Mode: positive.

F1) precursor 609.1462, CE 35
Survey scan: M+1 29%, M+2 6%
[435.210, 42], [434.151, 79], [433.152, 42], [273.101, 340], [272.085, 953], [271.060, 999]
Ion formula probably C27H29O16+. A better scan would help confirm this. Retention time: 42.0 min.

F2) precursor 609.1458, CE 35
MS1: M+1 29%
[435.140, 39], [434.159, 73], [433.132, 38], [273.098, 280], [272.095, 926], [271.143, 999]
Ion formula probably C27H29O16+. A better scan would help confirm this. Some main peaks are unassigned, so the spectrum may be mixed. Retention time: 42.0 min.

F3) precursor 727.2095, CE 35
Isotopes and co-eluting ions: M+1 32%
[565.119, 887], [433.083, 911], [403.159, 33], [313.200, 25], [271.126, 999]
Candidate ion formulas, none certain: C36H36N2NaO13+, score 0.18. Retention time: 42.3 min.

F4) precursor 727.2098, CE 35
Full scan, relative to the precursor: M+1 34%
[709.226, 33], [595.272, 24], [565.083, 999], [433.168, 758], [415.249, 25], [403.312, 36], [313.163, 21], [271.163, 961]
Candidate ion formulas, none certain: C36H36N2NaO13+, score 0.27. Retention time: 42.4 min.

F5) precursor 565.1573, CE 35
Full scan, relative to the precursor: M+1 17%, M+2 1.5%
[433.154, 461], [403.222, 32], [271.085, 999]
Composition C26H29O14+; not identified further. A better scan would help confirm this. Some main peaks are unassigned, so the spectrum may be mixed. Retention time: 42.4 min.

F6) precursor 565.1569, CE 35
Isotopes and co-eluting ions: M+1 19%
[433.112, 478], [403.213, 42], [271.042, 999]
Composition C26H29O14+; not identified further. A better scan would help confirm this. Retention time: 42.5 min.

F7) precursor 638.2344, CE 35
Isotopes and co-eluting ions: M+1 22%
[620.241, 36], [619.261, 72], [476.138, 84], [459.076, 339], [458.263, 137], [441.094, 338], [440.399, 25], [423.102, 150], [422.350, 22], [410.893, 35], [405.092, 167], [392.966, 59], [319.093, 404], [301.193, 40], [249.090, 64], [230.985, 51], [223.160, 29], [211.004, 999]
Not annotated. Retention time: 42.7 min.

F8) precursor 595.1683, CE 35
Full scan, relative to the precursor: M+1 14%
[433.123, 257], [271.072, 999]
Ion formula probably C27H31O15+. A better scan would help confirm this. Some main peaks are unassigned, so the spectrum may be mixed. Retention time: 42.9 min.

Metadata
Listed for the study as a whole: Petroselinum crispum, blank sample
MS platform: LTQ-FT (Thermo Fisher Scientific)
Run details: cultivar: Paramount; treatment: cultivation shelf grown; organism: Petroselinum crispum; tissue: root
Title: LC-MS analysis of parsley
